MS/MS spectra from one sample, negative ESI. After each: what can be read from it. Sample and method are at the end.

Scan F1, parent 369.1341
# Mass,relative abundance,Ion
369.1342,100.0,precursor
341.1390,70.6,C20H21O5- (CO lost)
207.1019,60.9,C12H15O3- (C9H6O3 lost)
138.0312,20.0,
191.0343,16.1,C10H7O4- (C11H14O2 lost)
325.1440,15.9,C20H21O4- (CO2 lost)
233.0814,12.2,C13H13O4- (C8H8O2 lost)
165.0914,11.5,C10H13O2-
71.0489,11.0,
342.1432,9.2,
139.1118,8.1,
163.1120,6.3,C11H15O-
261.0767,6.2,C14H13O5- (C7H8O lost)
193.0140,5.7,C9H5O5- (C12H16O lost)
79.0176,5.6,
234.0887,5.5,
215.0705,5.3,C13H11O3- (C8H10O3 lost)
123.0443,5.2,C7H7O2-
-> Tentatively COc1cc(O)c(CC=C(C)C)c2c1C(=O)C(O)C(c1ccc(O)cc1)O2 or a related isomer (C21H22O6, [M-H]-). Likely class: Flavonoids. Collision energy 27.5.
Chance of each structure for C21H22O6 [M-H]-: COc1cc(O)c(CC=C(C)C)c2c1C(=O)C(O)C(c1ccc(O)cc1)O2: 0.15; COc1cc(O)c2c(c1CC=C(C)C)OC(c1ccc(O)cc1)C(O)C2=O: 0.09; C=C(C)CCc1c(O)cc(OC)c2c1OC(c1ccc(O)cc1)C(O)C2=O: 0.05; COc1cc(O)c(C=CC(C)C)c2c1C(=O)C(O)C(c1ccc(O)cc1)O2: 0.05; CC(C)=CCc1c(O)cc(O)c2c1OC(c1ccc(O)c(C)c1)C(O)C2=O: 0.04; none of these: 0.62

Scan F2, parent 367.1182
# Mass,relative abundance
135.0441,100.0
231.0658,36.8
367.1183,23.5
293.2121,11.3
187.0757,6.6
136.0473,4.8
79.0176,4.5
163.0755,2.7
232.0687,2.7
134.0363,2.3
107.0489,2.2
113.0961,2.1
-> Ion formula C21H19O6-; adduct and structure open. Collision energy 27.5.

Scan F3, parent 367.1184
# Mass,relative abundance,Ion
367.1187,100.0,precursor
295.0610,56.3,C17H11O5- (C4H8O lost)
175.0392,18.3,C10H7O3- (C11H12O3 lost)
119.0492,14.0,
229.0502,12.1,C13H9O4- (C8H10O2 lost)
177.0185,11.3,C9H5O4- (C12H14O2 lost)
296.0659,9.7,
117.0334,9.5,
247.0607,5.5,C13H11O5- (C8H8O lost)
293.2118,4.2,
59.0125,3.5,
93.0331,3.4,
149.0229,3.0,
349.1079,1.9,
147.0442,1.8,
217.0493,1.4,
339.0849,1.3,
131.0494,1.2,
-> Likely formula C21H20O6 ([M-H]-, ion C21H19O6-). Collision energy 27.5.

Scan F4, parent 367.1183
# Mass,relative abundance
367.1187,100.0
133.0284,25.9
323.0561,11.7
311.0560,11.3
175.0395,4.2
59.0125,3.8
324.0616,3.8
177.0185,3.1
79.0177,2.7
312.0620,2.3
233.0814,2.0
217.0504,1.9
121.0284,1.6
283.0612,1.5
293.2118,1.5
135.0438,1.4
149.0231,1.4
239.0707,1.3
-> Likely formula C21H20O6 ([M-H]-, ion C21H19O6-). Collision energy 27.5.

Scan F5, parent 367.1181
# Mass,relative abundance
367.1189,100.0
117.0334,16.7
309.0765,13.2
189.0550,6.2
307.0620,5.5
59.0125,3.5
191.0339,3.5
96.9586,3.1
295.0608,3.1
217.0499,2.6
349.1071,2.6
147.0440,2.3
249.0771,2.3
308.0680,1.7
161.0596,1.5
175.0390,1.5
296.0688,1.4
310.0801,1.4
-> Likely formula C21H20O6 ([M-H]-, ion C21H19O6-). Collision energy 27.5.

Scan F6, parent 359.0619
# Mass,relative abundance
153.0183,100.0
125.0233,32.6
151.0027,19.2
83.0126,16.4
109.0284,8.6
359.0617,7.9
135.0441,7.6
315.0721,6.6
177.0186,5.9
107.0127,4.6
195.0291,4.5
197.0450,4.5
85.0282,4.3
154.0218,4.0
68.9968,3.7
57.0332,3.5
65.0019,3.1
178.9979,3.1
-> Tentative formulas, best first: C16H12FN4O3S- 0.46. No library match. Collision energy 27.5.

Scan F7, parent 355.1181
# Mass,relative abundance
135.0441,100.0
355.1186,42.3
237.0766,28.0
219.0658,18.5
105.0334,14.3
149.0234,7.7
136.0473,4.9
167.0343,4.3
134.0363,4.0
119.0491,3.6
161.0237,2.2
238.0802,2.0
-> Likely formula C20H20O6 ([M-H]-, ion C20H19O6-). Collision energy 27.5.

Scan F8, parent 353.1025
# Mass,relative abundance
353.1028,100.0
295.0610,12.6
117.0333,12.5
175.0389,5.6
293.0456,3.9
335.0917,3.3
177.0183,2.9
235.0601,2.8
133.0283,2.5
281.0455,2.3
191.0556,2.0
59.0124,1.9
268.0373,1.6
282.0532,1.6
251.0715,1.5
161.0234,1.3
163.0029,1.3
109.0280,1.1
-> Ion formula C20H17O6-; adduct and structure open. Collision energy 27.5.

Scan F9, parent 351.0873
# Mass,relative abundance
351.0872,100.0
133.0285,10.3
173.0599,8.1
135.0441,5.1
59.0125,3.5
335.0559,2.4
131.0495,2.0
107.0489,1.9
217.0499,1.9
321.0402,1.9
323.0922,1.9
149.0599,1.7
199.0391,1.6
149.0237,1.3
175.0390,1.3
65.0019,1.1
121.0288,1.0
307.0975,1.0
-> Ion formula C20H15O6-; adduct and structure open. Collision energy 27.5.

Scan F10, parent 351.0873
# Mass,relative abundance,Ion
351.0871,100.0,precursor
133.0284,24.1,
335.0561,6.3,C19H11O6- (CH4 lost)
336.0635,4.7,C19H12O6-•
217.0501,3.7,C12H9O4- (C8H6O2 lost)
175.0393,3.6,C10H7O3- (C10H8O3 lost)
173.0600,3.5,C11H9O2- (C9H6O4 lost)
321.0402,2.8,
201.0186,2.4,
149.0599,2.1,C9H9O2-
199.0390,1.9,
333.0775,1.8,C20H13O5- (H2O lost)
215.0706,1.6,C13H11O3- (C7H4O3 lost)
107.0490,1.4,
131.0491,1.3,
65.0020,1.2,
134.0317,1.0,
59.0124,0.8,
-> Ion formula C20H15O6-; adduct and structure open. Likely class: Flavonoids. Collision energy 27.5.

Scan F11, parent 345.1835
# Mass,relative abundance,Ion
271.1918,100.0,C15H27O4- (C3H3Cl lost)
309.2067,84.3,C18H29O4- (HCl lost)
253.1809,80.1,C15H25O3- (C3H5ClO lost)
209.1900,74.3,
291.1967,68.7,C18H27O3- (H3ClO lost)
59.0124,52.8,
171.1014,31.3,
133.0644,23.3,
283.1667,19.5,
145.0652,17.2,C10H9O-
235.7304,14.8,
326.9286,13.9,
-> Ion formula probably C18H30ClO4-. Collision energy 27.5.

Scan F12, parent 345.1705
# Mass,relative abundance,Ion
345.1704,100.0,precursor
201.0914,53.8,C13H13O2- (C7H12O3 lost)
245.0814,19.0,C14H13O4- (C6H12O lost)
301.1809,17.4,C19H25O3- (CO2 lost)
330.1469,9.7,C19H22O5-•
148.0518,9.5,
286.1575,8.1,C18H22O3-•
191.0341,6.9,C10H7O4- (C10H18O lost)
215.1075,5.6,C14H15O2- (C6H10O3 lost)
139.0390,5.1,
147.0443,5.1,C9H7O2- (C11H18O3 lost)
59.0124,4.7,
161.0597,4.5,
162.0314,4.1,
165.0179,4.0,
202.0946,3.8,
149.0231,3.5,
216.1154,3.5,
-> Likely formula C20H26O5 ([M-H]-, ion C20H25O5-). Collision energy 27.5.
Chance of each structure for C20H26O5 [M-H]-: Eurotiumide D, CC=CCCC1OC(=O)c2c(O)c(CC=C(C)C)cc(O)c2C1OC: 0.19; eurotiumide E, CCCC=CC1OC(=O)c2c(O)c(CC=C(C)C)cc(O)c2C1OC: 0.04; none of these: 0.77

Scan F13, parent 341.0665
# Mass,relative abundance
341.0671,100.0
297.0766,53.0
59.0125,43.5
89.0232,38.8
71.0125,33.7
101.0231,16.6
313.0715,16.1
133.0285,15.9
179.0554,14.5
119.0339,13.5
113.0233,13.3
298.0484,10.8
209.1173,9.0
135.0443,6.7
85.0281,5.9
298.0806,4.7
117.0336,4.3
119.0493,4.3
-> Mass differences fit CO to 313.0715, CO2 to 297.0766. Formula: undetermined. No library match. Collision energy 27.5.

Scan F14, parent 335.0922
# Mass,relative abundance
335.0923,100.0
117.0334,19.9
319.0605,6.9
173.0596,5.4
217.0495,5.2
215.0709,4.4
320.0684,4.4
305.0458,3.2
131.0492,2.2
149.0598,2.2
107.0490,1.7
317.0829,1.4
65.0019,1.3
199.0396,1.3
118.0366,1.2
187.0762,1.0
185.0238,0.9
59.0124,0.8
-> Ion formula C20H15O5-; adduct and structure open. Collision energy 27.5.

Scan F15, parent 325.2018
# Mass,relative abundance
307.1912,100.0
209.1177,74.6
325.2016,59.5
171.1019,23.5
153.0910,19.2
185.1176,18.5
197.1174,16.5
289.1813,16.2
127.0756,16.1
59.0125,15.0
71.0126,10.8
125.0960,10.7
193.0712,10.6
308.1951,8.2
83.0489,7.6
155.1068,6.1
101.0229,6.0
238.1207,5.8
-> Mass differences fit H2O to 307.1912, 2 H2O to 289.1813. Formula: undetermined. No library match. Collision energy 27.5.

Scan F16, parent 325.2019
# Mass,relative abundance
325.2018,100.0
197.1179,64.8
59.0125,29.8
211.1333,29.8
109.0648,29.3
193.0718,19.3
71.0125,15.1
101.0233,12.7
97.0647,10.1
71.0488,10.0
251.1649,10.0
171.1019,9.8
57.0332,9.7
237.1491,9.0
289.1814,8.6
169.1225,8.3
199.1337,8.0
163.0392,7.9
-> Mass differences fit 2 H2O to 289.1814. Formula: undetermined. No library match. Collision energy 27.5.

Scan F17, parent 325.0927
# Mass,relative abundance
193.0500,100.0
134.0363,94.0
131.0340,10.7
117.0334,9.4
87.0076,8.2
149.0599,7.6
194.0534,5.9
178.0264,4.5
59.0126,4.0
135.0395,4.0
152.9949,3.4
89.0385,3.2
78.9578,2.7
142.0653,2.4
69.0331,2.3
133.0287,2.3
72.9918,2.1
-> Ion formula probably C15H17O8-. The call may need more than this one scan. Collision energy 27.5.

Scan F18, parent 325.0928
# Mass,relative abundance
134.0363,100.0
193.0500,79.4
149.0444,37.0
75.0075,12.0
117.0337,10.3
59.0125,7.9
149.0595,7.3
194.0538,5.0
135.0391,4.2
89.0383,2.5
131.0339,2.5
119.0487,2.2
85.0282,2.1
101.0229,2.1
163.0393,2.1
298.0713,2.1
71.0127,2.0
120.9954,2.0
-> Ion formula probably C15H17O8-. The call may need more than this one scan. Collision energy 27.5.

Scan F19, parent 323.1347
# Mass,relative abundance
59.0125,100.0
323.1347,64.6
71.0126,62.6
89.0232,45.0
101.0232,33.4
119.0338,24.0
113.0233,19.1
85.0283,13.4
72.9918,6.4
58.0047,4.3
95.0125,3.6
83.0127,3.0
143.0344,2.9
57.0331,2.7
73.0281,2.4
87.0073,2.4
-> Ion formula probably C13H23O9-. The call may need more than this one scan. Collision energy 27.5.

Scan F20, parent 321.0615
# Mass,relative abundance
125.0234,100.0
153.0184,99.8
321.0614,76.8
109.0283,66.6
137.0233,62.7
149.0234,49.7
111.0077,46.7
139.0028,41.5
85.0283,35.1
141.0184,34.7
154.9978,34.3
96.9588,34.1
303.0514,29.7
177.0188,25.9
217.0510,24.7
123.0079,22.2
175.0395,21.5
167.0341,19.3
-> Ion formula C15H13O8-; adduct and structure open. Collision energy 27.5.

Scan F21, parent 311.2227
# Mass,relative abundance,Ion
311.2225,100.0,precursor
293.2119,27.2,C18H29O3- (H2O lost)
211.1332,24.2,C12H19O3- (C6H12O lost)
157.0861,15.0,C8H13O3- (C10H18O lost)
129.0909,13.6,
197.1176,12.0,C11H17O3- (C7H14O lost)
59.0125,9.1,
181.1225,7.6,C11H17O2- (C7H14O2 lost)
153.1275,7.0,
113.0960,6.8,
171.1018,6.7,C9H15O3- (C9H16O lost)
99.0804,6.4,
275.2002,5.8,
183.1376,5.1,
199.1326,5.0,
139.1116,4.1,
193.1226,2.9,C12H17O2- (C6H14O2 lost)
169.1221,2.7,
-> Ion formula probably C18H31O4-. The call may need more than this one scan. Collision energy 27.5.

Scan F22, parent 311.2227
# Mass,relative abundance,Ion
311.2227,100.0,precursor
293.2123,23.8,C18H29O3- (H2O lost)
211.1333,23.5,C12H19O3- (C6H12O lost)
197.1176,15.5,C11H17O3- (C7H14O lost)
171.1017,14.9,
199.1333,8.2,C11H19O3- (C7H12O lost)
129.0910,7.9,
181.1226,6.8,C11H17O2- (C7H14O2 lost)
113.0960,4.1,
139.1120,3.6,C9H15O- (C9H16O3 lost)
185.1177,3.4,C10H17O3- (C8H14O lost)
59.0124,3.3,
99.0802,3.2,
169.1223,3.2,
183.1381,3.2,
275.2016,2.9,C18H27O2- (2 H2O lost)
193.1228,2.7,C12H17O2- (C6H14O2 lost)
201.1125,2.1,C10H17O4- (C8H14 lost)
-> Ion formula probably C18H31O4-. The call may need more than this one scan. Collision energy 27.5.

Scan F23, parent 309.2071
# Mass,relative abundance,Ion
197.1176,100.0,C11H17O3- (C7H12O lost)
309.2063,33.8,precursor
111.0803,31.7,
291.1965,17.3,C18H27O3- (H2O lost)
211.1326,8.0,
198.1214,6.5,
169.1225,6.2,C10H17O2- (C8H12O2 lost)
263.2014,5.9,C17H27O2- (CH2O2 lost)
209.1536,4.2,
227.1284,3.8,
199.1336,3.5,
59.0125,3.2,
151.0752,2.6,
225.1489,2.5,
127.0752,2.3,
153.1273,2.3,
265.1794,2.2,
292.1995,2.2,
-> Ion formula probably C18H29O4-. The call may need more than this one scan. Collision energy 27.5.

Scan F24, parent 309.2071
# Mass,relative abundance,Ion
291.1965,100.0,C18H27O3- (H2O lost)
309.2061,82.3,precursor
137.0961,53.9,
171.1018,51.6,C9H15O3- (C9H14O lost)
155.1068,51.5,
83.0489,31.0,
193.1228,25.9,C12H17O2- (C6H12O2 lost)
84.0204,13.0,
292.1996,12.1,
209.1541,9.8,C13H21O2- (C5H8O2 lost)
153.0913,9.7,C9H13O2- (C9H16O2 lost)
80.0254,9.5,
247.2067,9.0,C17H27O- (CH2O3 lost)
139.1113,8.8,
99.0804,8.2,
263.2002,7.9,
265.2162,6.9,
59.0125,6.6,
-> Ion formula probably C18H29O4-. The call may need more than this one scan. Collision energy 27.5.

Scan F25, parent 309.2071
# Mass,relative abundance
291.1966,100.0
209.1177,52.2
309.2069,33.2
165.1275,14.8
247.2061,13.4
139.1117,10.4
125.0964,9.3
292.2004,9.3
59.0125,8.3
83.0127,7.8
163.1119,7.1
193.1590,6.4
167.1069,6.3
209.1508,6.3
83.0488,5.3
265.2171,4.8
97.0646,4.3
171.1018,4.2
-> Mass differences fit H2O to 291.1966. Tentative formulas, best first: C18H29O4- 0.97. Assuming C18H29O4-: assigned ions: 291.1966 C18H27O3-, 265.2171 C17H29O2-, 247.2061 C17H27O-, 209.1177 C12H17O3-, 193.1590 C13H21O-, 171.1018 C9H15O3-, 167.1069 C10H15O2-, 163.1119 C11H15O-, 125.0964 C8H13O-. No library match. Collision energy 27.5.

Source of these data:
Species named by the depositors: Cyperus rotundus
MS platform: Q Exactive
Study: Reference metabolome of Cyperus rotundus, several tissues, redundant spectra removed
